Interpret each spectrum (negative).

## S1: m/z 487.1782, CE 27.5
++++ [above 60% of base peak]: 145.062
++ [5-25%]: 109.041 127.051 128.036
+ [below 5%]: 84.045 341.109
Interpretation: Ranked ion formulas (unconfirmed): C17H31N2O14- (97% of fragment height). Under C17H31N2O14-: assigned ions: 341.109 C12H21O11-, 145.062 C5H9N2O3-, 128.036 C5H6NO3-, 127.051 C5H7N2O2-, 109.041 C5H5N2O-. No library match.

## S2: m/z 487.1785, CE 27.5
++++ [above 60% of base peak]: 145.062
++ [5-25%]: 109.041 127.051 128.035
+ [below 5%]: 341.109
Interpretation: Ranked ion formulas (unconfirmed): C17H31N2O14- (97% of fragment height). Under C17H31N2O14-: peaks explained: 341.109 C12H21O11-, 145.062 C5H9N2O3-, 128.035 C5H6NO3-, 127.051 C5H7N2O2-, 109.041 C5H5N2O-. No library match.

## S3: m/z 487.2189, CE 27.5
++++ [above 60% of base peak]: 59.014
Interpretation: Tentative composition C23H35O11-. Estimated probability 0.83.
Fragment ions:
- 59.014 C2H3O2-

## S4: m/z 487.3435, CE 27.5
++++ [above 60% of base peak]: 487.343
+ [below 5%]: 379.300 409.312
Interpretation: The ion is C30H47O5-. Estimated probability 0.99.
Fragment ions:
- 379.300 C27H39O-
- 409.312 C28H41O2- loss of C2H6O3
- 487.343 C30H47O5- (precursor)

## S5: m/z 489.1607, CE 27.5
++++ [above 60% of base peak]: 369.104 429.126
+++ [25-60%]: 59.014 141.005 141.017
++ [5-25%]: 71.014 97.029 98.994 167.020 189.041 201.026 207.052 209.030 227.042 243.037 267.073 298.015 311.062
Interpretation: Tentative composition C21H29O13-. Estimated probability 0.60.
Fragment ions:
- 59.014 C2H3O2-
- 71.014 C3H3O2-
- 97.029 C5H5O2-
- 141.005 C2H5O7-
- 167.020 C4H7O7-
- 189.041 C7H9O6-
- 201.026 C4H9O9-
- 207.052 C7H11O7-
- 209.030 C6H9O8-
- 227.042 C6H11O9-
- 243.037 C6H11O10-
- 267.073 C9H15O9-
- 311.062 C10H15O11-
- 369.104 C13H21O12-

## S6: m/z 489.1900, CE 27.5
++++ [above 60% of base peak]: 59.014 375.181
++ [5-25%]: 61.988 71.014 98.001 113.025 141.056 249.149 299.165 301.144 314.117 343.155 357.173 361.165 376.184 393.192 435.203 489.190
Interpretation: Small ions: 141.056 C7H9O3-, 113.025 C5H5O3-, 71.014 C3H3O2-, 59.014 C2H3O2-. No confident formula. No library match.

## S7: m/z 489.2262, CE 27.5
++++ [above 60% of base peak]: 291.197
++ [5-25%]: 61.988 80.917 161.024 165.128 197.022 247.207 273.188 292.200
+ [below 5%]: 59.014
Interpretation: C24H38ClO8-; most likely C24H38O8 as [M+Cl]-. No structure assigned. Estimated probability 0.82.
Fragment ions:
- 161.024 C9H5O3-
- 165.128 C11H17O-
- 197.022 C6H10ClO5-
- 247.207 C17H27O-
- 291.197 C18H27O3-

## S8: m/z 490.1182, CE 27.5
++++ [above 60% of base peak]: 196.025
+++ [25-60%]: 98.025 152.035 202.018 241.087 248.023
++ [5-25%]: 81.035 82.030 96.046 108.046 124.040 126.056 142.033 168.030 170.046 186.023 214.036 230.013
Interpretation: Ranked ion formulas (unconfirmed): C23H24NO9S- (100% of fragment height). If right, neutral C23H25NO9S, [M-H]-. Under C23H24NO9S-: fragment formulas: 248.023 C8H10NO6S-, 241.087 C15H13O3-, 230.013 C8H8NO5S-, 214.036 C8H8NO6-, 202.018 C7H8NO4S-, 196.025 C8H6NO5-, 186.023 C7H8NO3S-, 170.046 C7H8NO4-, 168.030 C7H6NO4-, 152.035 C7H6NO3-, 142.033 C6H8NOS-, 126.056 C6H8NO2-, 124.040 C6H6NO2-, 108.046 C6H6NO-, 98.025 C4H4NO2-, 96.046 C5H6NO-, 82.030 C4H4NO-, 81.035 C5H5O-. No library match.

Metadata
Source given for the study: Leonurus japonicus
Instrument: Q Exactive
Data set: Reference metabolome of Leonurus japonicus, several tissues, redundant spectra removed
